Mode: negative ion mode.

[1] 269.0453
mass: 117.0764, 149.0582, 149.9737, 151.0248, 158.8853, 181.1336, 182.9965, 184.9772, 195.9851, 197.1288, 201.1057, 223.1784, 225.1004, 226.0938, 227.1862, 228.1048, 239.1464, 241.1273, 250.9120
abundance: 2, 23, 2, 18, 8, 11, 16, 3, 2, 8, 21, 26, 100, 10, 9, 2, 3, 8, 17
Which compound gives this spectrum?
Tentative composition C15H9O5-. This scan alone may not settle the call. Much of the strong signal is not assigned to this ion. tR 5.2 min. Collision energy 35.

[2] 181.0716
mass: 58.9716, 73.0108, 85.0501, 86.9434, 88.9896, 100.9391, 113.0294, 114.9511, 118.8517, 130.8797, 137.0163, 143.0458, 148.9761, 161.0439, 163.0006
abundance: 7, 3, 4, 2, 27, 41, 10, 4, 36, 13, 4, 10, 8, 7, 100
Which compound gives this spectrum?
Tentative composition C6H13O6-. Much of the strong signal is not assigned to this ion. tR 5.3 min. Collision energy 35.

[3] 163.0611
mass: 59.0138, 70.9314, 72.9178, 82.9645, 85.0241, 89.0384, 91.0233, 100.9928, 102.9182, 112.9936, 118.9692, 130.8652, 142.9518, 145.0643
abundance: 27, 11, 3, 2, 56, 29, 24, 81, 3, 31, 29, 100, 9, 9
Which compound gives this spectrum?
Tentative composition C6H11O5-. Much of the strong signal is not assigned to this ion. tR 5.3 min. Collision energy 35.

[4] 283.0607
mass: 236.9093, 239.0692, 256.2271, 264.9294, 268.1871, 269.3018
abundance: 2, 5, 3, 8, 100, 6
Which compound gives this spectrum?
Tentative composition C16H11O5-. This scan alone may not settle the call. Much of the strong signal is not assigned to this ion. tR 5.3 min. Collision energy 35.

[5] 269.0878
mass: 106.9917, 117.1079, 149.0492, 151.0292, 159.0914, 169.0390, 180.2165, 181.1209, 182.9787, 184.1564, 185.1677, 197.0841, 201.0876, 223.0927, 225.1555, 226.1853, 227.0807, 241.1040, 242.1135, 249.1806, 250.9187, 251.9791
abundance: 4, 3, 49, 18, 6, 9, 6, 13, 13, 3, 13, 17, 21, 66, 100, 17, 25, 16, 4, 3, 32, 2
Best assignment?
Tentative composition C9H17O9-. This ion alone may not settle the call. Much of the strong signal is not assigned to this ion. The spectrum may be mixed. tR 5.4 min. Collision energy 35.

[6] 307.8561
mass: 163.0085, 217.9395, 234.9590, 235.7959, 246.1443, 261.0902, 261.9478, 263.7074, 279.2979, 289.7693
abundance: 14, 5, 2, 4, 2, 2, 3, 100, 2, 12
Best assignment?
Reads as inorganic or metal-containing ion. Confidence 0.65. tR 5.4 min. Collision energy 35.

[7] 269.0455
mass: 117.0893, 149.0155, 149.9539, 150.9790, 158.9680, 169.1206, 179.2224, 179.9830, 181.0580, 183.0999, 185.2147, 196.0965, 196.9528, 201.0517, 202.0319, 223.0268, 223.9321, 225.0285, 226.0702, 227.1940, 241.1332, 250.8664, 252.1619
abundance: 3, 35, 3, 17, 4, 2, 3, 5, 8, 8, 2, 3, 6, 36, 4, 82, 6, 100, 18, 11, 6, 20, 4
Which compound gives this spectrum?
Tentative composition C15H9O5-. Much of the strong signal is not assigned to this ion. tR 5.7 min. Collision energy 35.

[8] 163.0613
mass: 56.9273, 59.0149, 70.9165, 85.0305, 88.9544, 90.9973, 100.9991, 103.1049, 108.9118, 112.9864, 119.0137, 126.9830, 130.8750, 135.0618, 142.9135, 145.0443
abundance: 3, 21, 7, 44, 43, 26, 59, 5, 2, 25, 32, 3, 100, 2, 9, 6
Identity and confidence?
Tentative composition C6H11O5-. Much of the strong signal is not assigned to this ion. tR 5.7 min. Collision energy 35.

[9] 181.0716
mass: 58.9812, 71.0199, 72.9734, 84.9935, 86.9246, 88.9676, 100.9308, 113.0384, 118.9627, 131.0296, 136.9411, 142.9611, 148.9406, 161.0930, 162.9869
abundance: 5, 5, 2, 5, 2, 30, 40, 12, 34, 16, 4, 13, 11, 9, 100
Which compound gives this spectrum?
Tentative composition C6H13O6-. This scan alone may not settle the call. Much of the strong signal is not assigned to this ion. tR 5.7 min. Collision energy 35.

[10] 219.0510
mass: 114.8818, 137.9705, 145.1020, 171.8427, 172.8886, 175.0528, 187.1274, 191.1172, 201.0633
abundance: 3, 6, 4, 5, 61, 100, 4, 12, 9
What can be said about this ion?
Tentative composition C8H11O7-. This scan alone may not settle the call. Much of the strong signal is not assigned to this ion. tR 5.7 min. Collision energy 35.

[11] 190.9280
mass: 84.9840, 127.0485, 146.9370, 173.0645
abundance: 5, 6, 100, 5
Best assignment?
Reads as inorganic or metal-containing ion. This scan alone may not settle the call. Confidence 0.78. tR 5.8 min. Collision energy 35.

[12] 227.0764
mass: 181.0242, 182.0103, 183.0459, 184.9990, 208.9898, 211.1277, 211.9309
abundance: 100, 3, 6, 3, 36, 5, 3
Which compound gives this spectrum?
Tentative composition C7H15O8-. This ion alone may not settle the call. Much of the strong signal is not assigned to this ion. tR 5.9 min. Collision energy 35.

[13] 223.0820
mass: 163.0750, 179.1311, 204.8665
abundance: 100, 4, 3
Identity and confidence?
Tentative composition C8H15O7-. This scan alone may not settle the call. Much of the strong signal is not assigned to this ion. tR 6.0 min. Collision energy 35.

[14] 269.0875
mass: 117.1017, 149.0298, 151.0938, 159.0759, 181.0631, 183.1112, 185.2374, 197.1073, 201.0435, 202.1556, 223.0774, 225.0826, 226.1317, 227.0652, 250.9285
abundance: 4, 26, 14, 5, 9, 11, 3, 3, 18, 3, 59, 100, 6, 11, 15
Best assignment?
Tentative composition C9H17O9-. This ion alone may not settle the call. Much of the strong signal is not assigned to this ion. The spectrum may be mixed. tR 6.0 min. Collision energy 35.

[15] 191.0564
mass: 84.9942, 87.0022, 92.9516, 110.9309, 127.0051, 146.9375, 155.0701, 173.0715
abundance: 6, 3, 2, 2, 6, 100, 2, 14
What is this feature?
Tentative composition C7H11O6-. This scan alone may not settle the call. Much of the strong signal is not assigned to this ion. The spectrum may be mixed. tR 6.0 min. Collision energy 35.

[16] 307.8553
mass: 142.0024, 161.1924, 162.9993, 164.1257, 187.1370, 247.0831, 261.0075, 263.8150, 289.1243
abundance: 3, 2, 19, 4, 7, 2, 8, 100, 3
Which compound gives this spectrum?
Reads as inorganic or metal-containing ion. This scan alone may not settle the call. Confidence 0.78. tR 6.1 min. Collision energy 35.

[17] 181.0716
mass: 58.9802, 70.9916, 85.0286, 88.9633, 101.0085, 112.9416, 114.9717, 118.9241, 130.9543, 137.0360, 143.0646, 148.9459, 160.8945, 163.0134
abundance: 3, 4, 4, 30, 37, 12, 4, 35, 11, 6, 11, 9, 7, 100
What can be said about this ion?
Tentative composition C6H13O6-. Much of the strong signal is not assigned to this ion. tR 6.2 min. Collision energy 35.

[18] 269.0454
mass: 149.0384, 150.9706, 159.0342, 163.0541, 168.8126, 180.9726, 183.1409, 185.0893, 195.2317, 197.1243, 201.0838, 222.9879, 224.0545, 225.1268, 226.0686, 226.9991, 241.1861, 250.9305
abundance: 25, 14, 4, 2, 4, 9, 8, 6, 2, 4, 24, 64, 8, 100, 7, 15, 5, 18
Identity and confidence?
Tentative composition C15H9O5-. This scan alone may not settle the call. Much of the strong signal is not assigned to this ion. tR 6.3 min. Collision energy 35.

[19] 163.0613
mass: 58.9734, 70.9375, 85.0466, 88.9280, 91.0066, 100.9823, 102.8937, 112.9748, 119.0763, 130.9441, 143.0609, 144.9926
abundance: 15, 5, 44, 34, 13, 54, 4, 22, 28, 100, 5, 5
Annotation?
Tentative composition C6H11O5-. This scan alone may not settle the call. Much of the strong signal is not assigned to this ion. tR 6.3 min. Collision energy 35.

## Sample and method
Listed for the study as a whole: Petroselinum crispum, blank sample
Mass spectrometer: LTQ-FT (Thermo Fisher Scientific)
Sample metadata: treatment: greenhouse grown, 15N labeled; tissue: shoot; organism: Petroselinum crispum
Study: LC-MS analysis of parsley
Repository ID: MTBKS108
